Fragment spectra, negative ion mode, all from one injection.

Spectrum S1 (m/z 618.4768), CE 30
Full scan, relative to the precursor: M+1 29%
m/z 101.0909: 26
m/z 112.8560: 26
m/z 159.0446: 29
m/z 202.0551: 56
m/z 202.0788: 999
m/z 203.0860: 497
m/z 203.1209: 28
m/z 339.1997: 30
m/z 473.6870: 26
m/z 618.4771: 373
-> Tentative formulas, best first: C34H68NO6S- (score 0.22, explains 78%). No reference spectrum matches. Retention time: 9.3 min.

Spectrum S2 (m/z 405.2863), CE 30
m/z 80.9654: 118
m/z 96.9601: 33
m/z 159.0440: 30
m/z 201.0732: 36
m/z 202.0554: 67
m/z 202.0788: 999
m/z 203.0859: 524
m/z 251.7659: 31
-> Tentative formulas, best first: C22H37N4O3- (score 0.09, explains 62%). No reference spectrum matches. The spectrum may be mixed. Retention time: 9.3 min.

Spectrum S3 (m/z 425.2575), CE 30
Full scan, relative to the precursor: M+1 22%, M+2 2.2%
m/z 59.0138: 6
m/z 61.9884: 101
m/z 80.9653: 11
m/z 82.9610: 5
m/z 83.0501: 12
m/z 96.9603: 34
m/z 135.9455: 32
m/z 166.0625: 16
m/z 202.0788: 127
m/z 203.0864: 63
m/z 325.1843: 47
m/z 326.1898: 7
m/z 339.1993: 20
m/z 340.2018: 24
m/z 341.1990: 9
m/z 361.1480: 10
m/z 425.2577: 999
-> Tentative formulas, best first: C22H38N2O4P- (score 0.14, explains 64%). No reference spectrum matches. Retention time: 9.3 min.

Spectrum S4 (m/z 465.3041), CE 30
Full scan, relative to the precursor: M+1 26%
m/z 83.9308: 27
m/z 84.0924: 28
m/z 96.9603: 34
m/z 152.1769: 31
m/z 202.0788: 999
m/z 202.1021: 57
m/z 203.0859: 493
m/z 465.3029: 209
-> Best ion formula, uncertain: C27H45O4S-. Retention time: 9.4 min.

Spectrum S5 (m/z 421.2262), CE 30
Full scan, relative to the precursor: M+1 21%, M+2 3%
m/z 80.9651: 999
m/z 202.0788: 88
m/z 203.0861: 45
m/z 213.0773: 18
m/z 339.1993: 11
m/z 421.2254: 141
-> [M-H]- of C20H38O7S; probably Docusate, CCCCC(CC)COC(=O)CC(C(=O)OCC(CC)CCCC)S(=O)(=O)O or a near isomer. Class: Fatty Acyls. Confidence 0.81. Retention time: 9.3 min.
Peak assignments: 80.9651 HO3S- | 421.2254 C20H37O7S- (precursor)
Structure candidates for C20H38O7S [M-H]-, most likely first: Docusate, CCCCC(CC)COC(=O)CC(C(=O)OCC(CC)CCCC)S(=O)(=O)O, p=0.29 | 1,4-dioctoxy-1,4-dioxobutane-2-sulfonic acid, CCCCCCCCOC(=O)CC(C(=O)OCCCCCCCC)S(=O)(=O)O, p=0.06 | 1,4-di(octan-4-yloxy)-1,4-dioxobutane-2-sulfonic acid, CCCCC(CCC)OC(=O)CC(C(=O)OC(CCC)CCCC)S(=O)(=O)O, p=0.05 | 2,3-bis(2-ethylhexyl)-2-sulfobutanedioic acid, CCCCC(CC)CC(C(=O)O)C(CC(CC)CCCC)(C(=O)O)S(=O)(=O)O, p=0.04 | 1,4-di(octan-3-yloxy)-1,4-dioxobutane-2-sulfonic acid, CCCCCC(CC)OC(=O)CC(C(=O)OC(CC)CCCCC)S(=O)(=O)O, p=0.04 | something else, p=0.52

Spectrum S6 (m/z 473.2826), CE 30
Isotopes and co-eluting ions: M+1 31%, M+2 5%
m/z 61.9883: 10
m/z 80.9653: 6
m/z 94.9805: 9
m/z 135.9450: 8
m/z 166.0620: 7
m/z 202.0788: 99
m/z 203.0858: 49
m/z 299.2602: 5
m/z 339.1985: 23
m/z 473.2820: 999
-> Tentative formulas, best first: C27H41N2O3S- (score 0.24, explains 86%). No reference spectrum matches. Retention time: 9.4 min.

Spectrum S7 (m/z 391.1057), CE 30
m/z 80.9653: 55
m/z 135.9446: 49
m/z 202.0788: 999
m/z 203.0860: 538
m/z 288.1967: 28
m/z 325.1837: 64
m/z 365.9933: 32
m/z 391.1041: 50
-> Tentative formulas, best first: C20H23O4S2- (score 0.14, explains 78%); C16H23O9S- (score 0.11, explains 70%). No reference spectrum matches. The spectrum may be mixed. Retention time: 9.6 min.

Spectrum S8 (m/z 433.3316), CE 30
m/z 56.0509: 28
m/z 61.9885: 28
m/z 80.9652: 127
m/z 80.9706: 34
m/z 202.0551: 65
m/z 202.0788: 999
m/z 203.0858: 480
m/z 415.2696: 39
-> Tentative formulas, best first: C27H45O4- (score 0.84, explains 56%). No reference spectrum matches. The spectrum may be mixed. Retention time: 9.3 min.

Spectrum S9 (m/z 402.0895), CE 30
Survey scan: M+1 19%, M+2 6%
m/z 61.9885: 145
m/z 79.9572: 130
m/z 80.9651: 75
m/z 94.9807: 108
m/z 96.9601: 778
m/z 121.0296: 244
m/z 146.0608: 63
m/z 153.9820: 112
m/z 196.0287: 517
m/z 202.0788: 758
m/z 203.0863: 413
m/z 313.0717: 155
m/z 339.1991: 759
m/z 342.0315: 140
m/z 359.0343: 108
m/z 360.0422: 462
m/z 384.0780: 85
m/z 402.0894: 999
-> Precursor loses H2O to 384.0780, C3H6 to 360.0422. No confident formula. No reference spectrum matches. Retention time: 9.4 min.

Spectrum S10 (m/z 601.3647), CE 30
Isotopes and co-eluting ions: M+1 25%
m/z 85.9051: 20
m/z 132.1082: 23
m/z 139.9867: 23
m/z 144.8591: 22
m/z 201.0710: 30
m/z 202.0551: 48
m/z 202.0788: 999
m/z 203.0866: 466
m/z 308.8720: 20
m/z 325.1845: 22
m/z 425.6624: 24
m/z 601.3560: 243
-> Tentative formulas, best first: C37H49N2O5- (score 0.50, explains 69%). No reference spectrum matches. Retention time: 9.7 min.

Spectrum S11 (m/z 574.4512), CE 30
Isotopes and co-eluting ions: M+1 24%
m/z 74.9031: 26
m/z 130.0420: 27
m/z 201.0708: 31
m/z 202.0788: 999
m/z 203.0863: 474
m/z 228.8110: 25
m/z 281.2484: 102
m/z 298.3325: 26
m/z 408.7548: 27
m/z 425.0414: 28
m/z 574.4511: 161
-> Tentative formulas, best first: C32H64NO5S- (score 0.75, explains 74%). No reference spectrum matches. Retention time: 9.5 min.

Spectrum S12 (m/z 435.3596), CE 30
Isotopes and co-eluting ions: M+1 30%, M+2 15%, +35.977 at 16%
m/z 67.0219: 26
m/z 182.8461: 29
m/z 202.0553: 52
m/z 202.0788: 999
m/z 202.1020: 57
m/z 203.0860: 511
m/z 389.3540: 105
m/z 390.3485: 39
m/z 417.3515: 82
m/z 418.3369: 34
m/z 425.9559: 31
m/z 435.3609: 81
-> Precursor loses CH2O2 to 389.3540. Tentative formulas, best first: C24H52O4P- (score 0.14, explains 69%). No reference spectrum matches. Retention time: 9.4 min.

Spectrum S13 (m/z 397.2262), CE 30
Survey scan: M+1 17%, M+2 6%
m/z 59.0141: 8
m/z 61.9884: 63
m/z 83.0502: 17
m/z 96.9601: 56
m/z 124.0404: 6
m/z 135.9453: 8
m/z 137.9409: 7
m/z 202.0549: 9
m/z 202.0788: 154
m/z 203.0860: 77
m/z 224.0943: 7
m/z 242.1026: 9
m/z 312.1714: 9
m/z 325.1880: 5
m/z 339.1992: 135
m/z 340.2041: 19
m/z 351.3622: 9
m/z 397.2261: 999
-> No confident formula. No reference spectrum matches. Retention time: 9.3 min.

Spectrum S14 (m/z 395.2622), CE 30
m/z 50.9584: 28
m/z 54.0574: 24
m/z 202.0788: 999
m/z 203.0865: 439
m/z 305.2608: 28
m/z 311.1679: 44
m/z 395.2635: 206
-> Tentative formulas, best first: C23H39O3S- (score 0.27, explains 79%). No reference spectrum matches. The spectrum may be mixed. Retention time: 9.3 min.

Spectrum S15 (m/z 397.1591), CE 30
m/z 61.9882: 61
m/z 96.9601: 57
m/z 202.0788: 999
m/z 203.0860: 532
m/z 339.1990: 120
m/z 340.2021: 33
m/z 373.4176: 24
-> Tentative formulas, best first: C22H25N2O3S- (score 0.63, explains 68%). The first would be C22H26N2O3S as [M-H]-. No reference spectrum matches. The spectrum may be mixed. Retention time: 9.7 min.

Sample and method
Instrument: Thermo Orbitrap Exploris 120
Run details: run type: pooled QC; material: Tumor cells; chromatography: HILIC; ACQUITY UPLC BEH Amide (150 x 2.1 mm, 1.7 μm)
Title: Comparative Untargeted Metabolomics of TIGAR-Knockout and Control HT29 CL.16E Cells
